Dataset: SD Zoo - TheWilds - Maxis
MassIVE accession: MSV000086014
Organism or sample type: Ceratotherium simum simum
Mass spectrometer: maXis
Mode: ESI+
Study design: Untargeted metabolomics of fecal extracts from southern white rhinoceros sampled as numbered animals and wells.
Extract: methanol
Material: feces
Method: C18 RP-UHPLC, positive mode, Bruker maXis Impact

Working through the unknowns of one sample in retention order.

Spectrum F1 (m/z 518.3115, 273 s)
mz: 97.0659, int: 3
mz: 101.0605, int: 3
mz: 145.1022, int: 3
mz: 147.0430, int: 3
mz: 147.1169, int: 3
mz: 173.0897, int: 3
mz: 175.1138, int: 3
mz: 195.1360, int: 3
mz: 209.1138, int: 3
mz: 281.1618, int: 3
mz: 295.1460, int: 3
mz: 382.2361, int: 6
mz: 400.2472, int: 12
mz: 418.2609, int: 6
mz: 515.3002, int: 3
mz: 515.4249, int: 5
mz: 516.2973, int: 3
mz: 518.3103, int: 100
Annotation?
By mass alone: 145.1022 C11H13+, 97.0659 C6H9O+. No confident formula. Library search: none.

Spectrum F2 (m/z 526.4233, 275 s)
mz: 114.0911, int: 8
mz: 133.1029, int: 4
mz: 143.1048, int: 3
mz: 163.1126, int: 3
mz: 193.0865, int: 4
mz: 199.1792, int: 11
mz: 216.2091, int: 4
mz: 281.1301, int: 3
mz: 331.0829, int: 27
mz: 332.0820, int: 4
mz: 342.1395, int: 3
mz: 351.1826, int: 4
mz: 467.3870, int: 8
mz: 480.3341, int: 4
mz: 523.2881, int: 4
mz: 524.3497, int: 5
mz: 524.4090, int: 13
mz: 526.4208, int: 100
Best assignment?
By mass alone: 133.1029 C10H13+. No confident formula. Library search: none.

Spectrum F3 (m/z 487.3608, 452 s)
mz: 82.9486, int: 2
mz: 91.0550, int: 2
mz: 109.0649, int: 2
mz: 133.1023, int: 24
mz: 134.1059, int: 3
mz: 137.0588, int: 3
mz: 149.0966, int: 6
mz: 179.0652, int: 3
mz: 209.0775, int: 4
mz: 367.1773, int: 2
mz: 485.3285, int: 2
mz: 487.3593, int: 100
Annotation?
By mass alone: 133.1023 C10H13+, 91.0550 C7H7+. No confident formula. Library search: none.

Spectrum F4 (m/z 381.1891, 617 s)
mz: 121.0636, int: 26 <C6H10NaO+>
mz: 123.0440, int: 51
mz: 137.0580, int: 33 <C6H10NaO2+>
mz: 179.0694, int: 33
mz: 179.1058, int: 19
mz: 181.0837, int: 28 <C8H14NaO3+>
mz: 191.0674, int: 19 <C9H12NaO3+ (C9H18O4 lost)>
mz: 193.0855, int: 42
mz: 195.0995, int: 46 <C9H16NaO3+ (C9H14O4 lost)>
mz: 209.0786, int: 100 <C9H14NaO4+ (C9H16O3 lost)>
mz: 223.0912, int: 28
mz: 237.1098, int: 57
mz: 251.1280, int: 21
mz: 295.1527, int: 27
mz: 321.1339, int: 34 <C15H22NaO6+ (C3H8O lost)>
mz: 323.1481, int: 35
mz: 379.1750, int: 29
mz: 381.1868, int: 53 <precursor>
Which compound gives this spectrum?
C18H30NaO7+; most likely C18H30O7 as [M+Na]+. No structure assigned. This scan alone may not settle the call.
